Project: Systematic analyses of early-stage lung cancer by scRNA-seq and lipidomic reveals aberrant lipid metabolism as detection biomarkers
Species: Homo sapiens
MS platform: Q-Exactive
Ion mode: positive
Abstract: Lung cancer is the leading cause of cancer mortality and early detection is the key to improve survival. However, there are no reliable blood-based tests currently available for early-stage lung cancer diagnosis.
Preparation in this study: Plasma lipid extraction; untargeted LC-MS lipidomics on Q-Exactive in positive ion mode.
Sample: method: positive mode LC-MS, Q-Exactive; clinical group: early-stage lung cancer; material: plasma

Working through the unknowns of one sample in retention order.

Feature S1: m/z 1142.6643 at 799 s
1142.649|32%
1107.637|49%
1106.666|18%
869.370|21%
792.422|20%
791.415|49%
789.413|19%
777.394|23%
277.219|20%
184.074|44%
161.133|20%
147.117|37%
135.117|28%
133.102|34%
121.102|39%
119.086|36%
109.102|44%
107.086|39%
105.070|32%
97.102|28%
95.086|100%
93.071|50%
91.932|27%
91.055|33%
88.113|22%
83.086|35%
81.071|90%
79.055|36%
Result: Neutral losses: H2O + NH3 to 1107.637. Fragments with one fitting formula: 161.133 C12H17+, 135.117 C10H15+, 133.102 C10H13+, 121.102 C9H13+, 119.086 C9H11+, 109.102 C8H13+, 107.086 C8H11+, 105.070 C8H9+, 97.102 C7H13+, 95.086 C7H11+, 93.071 C7H9+, 91.055 C7H7+, 88.113 C5H14N+, 83.086 C6H11+, 81.071 C6H9+, 79.055 C6H7+. Often a marker: 91.055 (benzyl or tropylium); isomers are possible. No confident formula. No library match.

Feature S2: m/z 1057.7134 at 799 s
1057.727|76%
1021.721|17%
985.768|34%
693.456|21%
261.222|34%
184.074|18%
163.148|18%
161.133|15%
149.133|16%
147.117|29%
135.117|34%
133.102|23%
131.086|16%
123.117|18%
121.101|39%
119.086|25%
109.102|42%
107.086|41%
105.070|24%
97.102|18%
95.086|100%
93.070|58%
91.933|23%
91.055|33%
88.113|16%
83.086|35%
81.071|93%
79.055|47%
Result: Fragments with one fitting formula: 161.133 C12H17+, 147.117 C11H15+, 135.117 C10H15+, 133.102 C10H13+, 131.086 C10H11+, 123.117 C9H15+, 119.086 C9H11+, 109.102 C8H13+, 107.086 C8H11+, 105.070 C8H9+, 97.102 C7H13+, 95.086 C7H11+, 93.070 C7H9+, 91.055 C7H7+, 88.113 C5H14N+, 83.086 C6H11+, 81.071 C6H9+, 79.055 C6H7+. Often a marker: 91.055 (benzyl or tropylium); isomers are possible. No confident formula. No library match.

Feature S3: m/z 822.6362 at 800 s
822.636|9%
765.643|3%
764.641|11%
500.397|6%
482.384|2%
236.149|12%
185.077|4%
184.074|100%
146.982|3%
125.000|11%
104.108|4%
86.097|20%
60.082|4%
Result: Probably PC O-40:5, C48H88NO7P, as [M+H]+.
Peak assignments: 86.097 = C5H12N+ | 125.000 = C2H6O4P+ | 822.636 = precursor

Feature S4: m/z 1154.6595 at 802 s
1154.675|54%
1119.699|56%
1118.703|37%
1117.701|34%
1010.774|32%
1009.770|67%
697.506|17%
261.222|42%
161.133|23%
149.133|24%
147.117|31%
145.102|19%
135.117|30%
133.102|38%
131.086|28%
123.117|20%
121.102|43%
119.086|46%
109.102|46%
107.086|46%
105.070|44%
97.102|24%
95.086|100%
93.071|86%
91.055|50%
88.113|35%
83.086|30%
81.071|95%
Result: Fragments with one fitting formula: 161.133 C12H17+, 145.102 C11H13+, 135.117 C10H15+, 133.102 C10H13+, 131.086 C10H11+, 123.117 C9H15+, 121.102 C9H13+, 119.086 C9H11+, 109.102 C8H13+, 107.086 C8H11+, 105.070 C8H9+, 97.102 C7H13+, 95.086 C7H11+, 93.071 C7H9+, 91.055 C7H7+, 88.113 C5H14N+, 83.086 C6H11+, 81.071 C6H9+. Often a marker: 91.055 (benzyl or tropylium); isomers are possible. No confident formula. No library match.

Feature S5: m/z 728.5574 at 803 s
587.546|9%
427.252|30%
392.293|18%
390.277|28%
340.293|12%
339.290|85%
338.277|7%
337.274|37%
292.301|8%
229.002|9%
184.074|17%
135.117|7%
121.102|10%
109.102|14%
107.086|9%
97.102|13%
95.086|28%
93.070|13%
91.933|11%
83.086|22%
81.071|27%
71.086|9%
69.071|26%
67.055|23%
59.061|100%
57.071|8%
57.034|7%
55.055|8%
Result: Composition C41H79NO7P+; not identified further.
Peak assignments: 55.055 = C4H7+ | 57.034 = C3H5O+ | 57.071 = C4H9+ | 67.055 = C5H7+ | 69.071 = C5H9+ | 71.086 = C5H11+ | 81.071 = C6H9+ | 83.086 = C6H11+ | 93.070 = C7H9+ | 95.086 = C7H11+ | 97.102 = C7H13+ | 107.086 = C8H11+ | 109.102 = C8H13+ | 121.102 = C9H13+ | 135.117 = C10H15+ | 292.301 = C20H38N+ | 337.274 = C21H37O3+ | 339.290 = C21H39O3+ | 390.277 = C20H41NO4P+ | 392.293 = C20H43NO4P+ | 587.546 = C39H71O3+

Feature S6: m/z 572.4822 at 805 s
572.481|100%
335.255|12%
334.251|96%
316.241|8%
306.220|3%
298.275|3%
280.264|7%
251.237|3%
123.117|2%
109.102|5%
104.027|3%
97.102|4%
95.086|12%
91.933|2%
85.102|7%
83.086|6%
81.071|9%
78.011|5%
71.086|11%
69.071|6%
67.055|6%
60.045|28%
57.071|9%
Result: Fragments with one fitting formula: 109.102 C8H13+, 95.086 C7H11+, 85.102 C6H13+, 83.086 C6H11+, 81.071 C6H9+, 71.086 C5H11+, 69.071 C5H9+, 67.055 C5H7+, 60.045 C2H6NO+, 57.071 C4H9+. Tentative formulas, best first: C33H67NO4P+ (score 0.24, explains 94%). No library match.

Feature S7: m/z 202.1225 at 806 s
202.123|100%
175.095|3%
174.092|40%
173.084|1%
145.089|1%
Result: [M+H]+ of C13H15NO; best candidate, uncertain: 6-ethoxy-2,4-dimethylquinoline, CCOc1ccc2nc(C)cc(C)c2c1. Class: Quinolines and derivatives.
Structure candidates for C13H15NO [M+H]+, most likely first: 6-ethoxy-2,4-dimethylquinoline, CCOc1ccc2nc(C)cc(C)c2c1: 67% | none of these: 33%
Peak assignments: 174.092 = C11H12NO+ (loss of C2H4) | 202.123 = precursor

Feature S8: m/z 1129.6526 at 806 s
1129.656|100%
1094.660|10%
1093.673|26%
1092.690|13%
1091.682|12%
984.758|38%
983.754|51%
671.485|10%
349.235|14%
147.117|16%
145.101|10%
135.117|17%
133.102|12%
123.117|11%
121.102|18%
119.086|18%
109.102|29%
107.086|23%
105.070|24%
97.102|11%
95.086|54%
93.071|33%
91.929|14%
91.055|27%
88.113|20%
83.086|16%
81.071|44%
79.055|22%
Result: Fragments with one fitting formula: 135.117 C10H15+, 133.102 C10H13+, 123.117 C9H15+, 121.102 C9H13+, 119.086 C9H11+, 109.102 C8H13+, 107.086 C8H11+, 105.070 C8H9+, 97.102 C7H13+, 95.086 C7H11+, 93.071 C7H9+, 91.055 C7H7+, 88.113 C5H14N+, 83.086 C6H11+, 81.071 C6H9+, 79.055 C6H7+. Often a marker: 91.055 (benzyl or tropylium); isomers are possible. No confident formula. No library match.

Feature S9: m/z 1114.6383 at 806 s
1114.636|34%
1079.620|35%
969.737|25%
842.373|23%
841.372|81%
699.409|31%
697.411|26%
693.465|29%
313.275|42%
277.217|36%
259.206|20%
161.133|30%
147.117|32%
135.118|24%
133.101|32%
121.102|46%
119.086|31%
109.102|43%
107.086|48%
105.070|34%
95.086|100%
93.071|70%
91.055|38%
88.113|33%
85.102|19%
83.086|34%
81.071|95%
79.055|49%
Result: Fragments with one fitting formula: 135.118 C10H15+, 133.101 C10H13+, 121.102 C9H13+, 119.086 C9H11+, 109.102 C8H13+, 107.086 C8H11+, 105.070 C8H9+, 95.086 C7H11+, 93.071 C7H9+, 91.055 C7H7+, 88.113 C5H14N+, 85.102 C6H13+, 83.086 C6H11+, 81.071 C6H9+, 79.055 C6H7+. Often a marker: 91.055 (benzyl or tropylium); isomers are possible. No confident formula. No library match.

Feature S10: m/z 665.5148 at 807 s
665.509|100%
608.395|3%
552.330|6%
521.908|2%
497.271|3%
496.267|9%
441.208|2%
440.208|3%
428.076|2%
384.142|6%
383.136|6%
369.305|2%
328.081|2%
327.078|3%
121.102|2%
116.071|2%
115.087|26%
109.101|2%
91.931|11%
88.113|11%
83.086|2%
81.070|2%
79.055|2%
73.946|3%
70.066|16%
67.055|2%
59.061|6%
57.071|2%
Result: Fragments with one fitting formula: 121.102 C9H13+, 116.071 C5H10NO2+, 115.087 C5H11N2O+, 88.113 C5H14N+, 83.086 C6H11+, 81.070 C6H9+, 79.055 C6H7+, 70.066 C4H8N+, 67.055 C5H7+, 59.061 C2H7N2+, 57.071 C4H9+. Often a marker: 70.066 (proline immonium); isomers are possible. No confident formula. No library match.

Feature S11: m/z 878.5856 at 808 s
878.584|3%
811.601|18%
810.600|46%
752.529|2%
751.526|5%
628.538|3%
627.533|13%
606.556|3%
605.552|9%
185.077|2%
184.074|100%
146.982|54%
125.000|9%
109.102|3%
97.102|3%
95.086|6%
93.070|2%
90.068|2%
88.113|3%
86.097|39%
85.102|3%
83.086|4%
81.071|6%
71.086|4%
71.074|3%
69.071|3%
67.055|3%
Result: Tentative composition C47H86NNaO10P+. This ion alone may not settle the call.
Peak assignments: 81.071 = C6H9+ | 86.097 = C5H12N+ | 95.086 = C7H11+ | 146.982 = C2H5NaO4P+ | 878.584 = precursor

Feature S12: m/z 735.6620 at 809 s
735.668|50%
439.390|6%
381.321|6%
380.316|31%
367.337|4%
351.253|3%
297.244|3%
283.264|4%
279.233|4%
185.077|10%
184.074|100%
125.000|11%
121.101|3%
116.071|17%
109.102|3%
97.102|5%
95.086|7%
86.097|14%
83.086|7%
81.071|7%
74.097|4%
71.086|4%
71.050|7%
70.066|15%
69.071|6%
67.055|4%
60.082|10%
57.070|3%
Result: Fragments with one fitting formula: 116.071 C5H10NO2+, 97.102 C7H13+, 95.086 C7H11+, 86.097 C5H12N+, 83.086 C6H11+, 81.071 C6H9+, 70.066 C4H8N+, 69.071 C5H9+, 60.082 C3H10N+. Often a marker: 70.066 (proline immonium); isomers are possible. No confident formula. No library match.

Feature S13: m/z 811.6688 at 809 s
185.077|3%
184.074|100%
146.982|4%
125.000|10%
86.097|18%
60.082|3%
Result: Probably SM 42:3;O2, C47H91N2O6P, as [M+H]+.
Peak assignments: 86.097 = C5H12N+ | 125.000 = C2H6O4P+

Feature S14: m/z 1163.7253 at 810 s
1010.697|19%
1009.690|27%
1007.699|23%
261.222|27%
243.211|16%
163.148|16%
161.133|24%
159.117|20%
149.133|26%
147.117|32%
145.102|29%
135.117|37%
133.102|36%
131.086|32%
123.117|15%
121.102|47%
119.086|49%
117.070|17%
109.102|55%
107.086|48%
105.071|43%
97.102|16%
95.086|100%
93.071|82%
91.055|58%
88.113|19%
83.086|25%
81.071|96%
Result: Fragments with one fitting formula: 149.133 C11H17+, 145.102 C11H13+, 135.117 C10H15+, 133.102 C10H13+, 123.117 C9H15+, 121.102 C9H13+, 119.086 C9H11+, 117.070 C9H9+, 109.102 C8H13+, 107.086 C8H11+, 105.071 C8H9+, 97.102 C7H13+, 95.086 C7H11+, 93.071 C7H9+, 91.055 C7H7+, 88.113 C5H14N+, 83.086 C6H11+, 81.071 C6H9+. Often a marker: 91.055 (benzyl or tropylium); isomers are possible. No confident formula. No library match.

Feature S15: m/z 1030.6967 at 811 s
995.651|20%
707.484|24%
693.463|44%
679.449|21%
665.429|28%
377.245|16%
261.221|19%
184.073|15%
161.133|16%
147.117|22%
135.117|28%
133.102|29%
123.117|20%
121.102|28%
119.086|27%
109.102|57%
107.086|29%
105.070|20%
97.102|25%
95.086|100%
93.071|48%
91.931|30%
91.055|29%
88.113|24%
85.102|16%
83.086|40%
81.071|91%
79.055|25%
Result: Fragments with one fitting formula: 135.117 C10H15+, 133.102 C10H13+, 123.117 C9H15+, 121.102 C9H13+, 119.086 C9H11+, 109.102 C8H13+, 107.086 C8H11+, 105.070 C8H9+, 97.102 C7H13+, 95.086 C7H11+, 93.071 C7H9+, 91.055 C7H7+, 88.113 C5H14N+, 85.102 C6H13+, 83.086 C6H11+, 81.071 C6H9+, 79.055 C6H7+. Often a marker: 91.055 (benzyl or tropylium); isomers are possible. No confident formula. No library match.

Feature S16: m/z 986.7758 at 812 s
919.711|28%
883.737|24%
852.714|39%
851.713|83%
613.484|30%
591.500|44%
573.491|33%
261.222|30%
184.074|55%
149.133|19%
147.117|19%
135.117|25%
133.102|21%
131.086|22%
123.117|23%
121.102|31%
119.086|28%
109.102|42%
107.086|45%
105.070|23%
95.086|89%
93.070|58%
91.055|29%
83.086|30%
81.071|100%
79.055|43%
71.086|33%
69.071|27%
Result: Fragments with one fitting formula: 135.117 C10H15+, 133.102 C10H13+, 131.086 C10H11+, 123.117 C9H15+, 121.102 C9H13+, 119.086 C9H11+, 109.102 C8H13+, 107.086 C8H11+, 105.070 C8H9+, 95.086 C7H11+, 93.070 C7H9+, 91.055 C7H7+, 83.086 C6H11+, 81.071 C6H9+, 79.055 C6H7+, 71.086 C5H11+, 69.071 C5H9+. Often a marker: 91.055 (benzyl or tropylium); isomers are possible. No confident formula. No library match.

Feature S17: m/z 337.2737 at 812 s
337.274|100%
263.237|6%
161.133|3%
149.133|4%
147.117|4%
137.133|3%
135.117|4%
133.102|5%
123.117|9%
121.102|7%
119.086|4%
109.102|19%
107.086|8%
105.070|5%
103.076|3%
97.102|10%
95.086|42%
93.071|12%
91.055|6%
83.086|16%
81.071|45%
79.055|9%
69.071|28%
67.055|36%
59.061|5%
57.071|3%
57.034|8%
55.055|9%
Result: Probably MG 18:2, C21H38O4, as [M+H-H2O]+.
Peak assignments: 55.055 = C4H7+ | 57.034 = C3H5O+ | 57.071 = C4H9+ | 67.055 = C5H7+ | 69.071 = C5H9+ | 79.055 = C6H7+ | 81.071 = C6H9+ | 83.086 = C6H11+ | 91.055 = C7H7+ | 93.071 = C7H9+ | 95.086 = C7H11+ | 97.102 = C7H13+ | 103.076 = C5H11O2+ | 105.070 = C8H9+ | 107.086 = C8H11+ | 109.102 = C8H13+ | 119.086 = C9H11+ | 121.102 = C9H13+ | 123.117 = C9H15+ | 133.102 = C10H13+ | 135.117 = C10H15+ | 137.133 = C10H17+ | 147.117 = C11H15+ | 149.133 = C11H17+ | 161.133 = C12H17+ | 263.237 = C18H31O+ (loss of C3H6O2) | 337.274 = precursor

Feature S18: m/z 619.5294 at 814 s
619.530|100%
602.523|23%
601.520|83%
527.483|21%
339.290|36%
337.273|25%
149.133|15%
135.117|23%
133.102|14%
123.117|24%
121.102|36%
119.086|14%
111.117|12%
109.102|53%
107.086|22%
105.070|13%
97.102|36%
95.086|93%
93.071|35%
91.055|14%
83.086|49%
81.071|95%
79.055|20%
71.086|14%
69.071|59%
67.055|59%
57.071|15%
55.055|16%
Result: Likely formula C39H70O5 ([M+H]+, ion C39H71O5+).
Peak assignments: 55.055 = C4H7+ | 57.071 = C4H9+ | 67.055 = C5H7+ | 69.071 = C5H9+ | 71.086 = C5H11+ | 79.055 = C6H7+ | 81.071 = C6H9+ | 83.086 = C6H11+ | 91.055 = C7H7+ | 93.071 = C7H9+ | 95.086 = C7H11+ | 97.102 = C7H13+ | 105.070 = C8H9+ | 107.086 = C8H11+ | 109.102 = C8H13+ | 111.117 = C8H15+ | 119.086 = C9H11+ | 121.102 = C9H13+ | 123.117 = C9H15+ | 133.102 = C10H13+ | 135.117 = C10H15+ | 149.133 = C11H17+ | 337.273 = C21H37O3+ | 339.290 = C21H39O3+ | 527.483 = C36H63O2+ (loss of C3H8O3) | 601.520 = C39H69O4+ (loss of H2O) | 619.530 = precursor

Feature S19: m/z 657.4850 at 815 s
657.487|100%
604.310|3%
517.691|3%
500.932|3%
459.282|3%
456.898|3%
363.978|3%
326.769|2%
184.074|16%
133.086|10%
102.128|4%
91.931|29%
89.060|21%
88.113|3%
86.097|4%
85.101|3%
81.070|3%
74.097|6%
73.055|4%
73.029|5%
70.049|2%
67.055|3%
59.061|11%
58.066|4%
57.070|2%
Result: Fragments with one fitting formula: 102.128 C6H16N+, 89.060 C4H9O2+, 88.113 C5H14N+, 86.097 C5H12N+, 85.101 C6H13+, 81.070 C6H9+, 74.097 C4H12N+, 73.029 C3H5O2+, 67.055 C5H7+, 59.061 C2H7N2+, 58.066 C3H8N+, 57.070 C4H9+. Often a marker: 89.060 (polyethylene glycol unit); isomers are possible. No confident formula. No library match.
